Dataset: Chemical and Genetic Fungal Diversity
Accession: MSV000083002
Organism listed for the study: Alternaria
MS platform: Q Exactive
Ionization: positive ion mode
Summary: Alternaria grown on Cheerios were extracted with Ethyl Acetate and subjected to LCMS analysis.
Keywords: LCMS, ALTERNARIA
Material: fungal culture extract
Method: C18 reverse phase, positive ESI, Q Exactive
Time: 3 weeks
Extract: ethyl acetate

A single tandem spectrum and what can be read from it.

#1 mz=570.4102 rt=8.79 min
570.411;100 "C33H57NNaO5+ (precursor)" | 501.355;2 | 477.354;1 | 319.224;3 "C18H32NaO3+" | 301.213;3 "C18H30NaO2+" | 293.191;6 | 292.187;66 "C15H27NNaO3+" | 290.172;9 "C15H25NNaO3+" | 275.179;2 | 274.177;22 "C15H25NNaO2+" | 272.161;7 "C15H23NNaO2+" | 223.130;6 "C11H20NaO3+" | 171.157;2 | 170.153;3 "C10H20NO+" | 136.037;2 | 109.101;2 | 108.042;1 | 95.085;5 "C7H11+" | 81.070;3 "C6H9+" | 70.065;10 "C4H8N+" | 69.070;1 | 67.054;2
What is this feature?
Ion formula probably C33H57NNaO5+. Another ion of the same compound would help confirm this. Confidence 0.88.
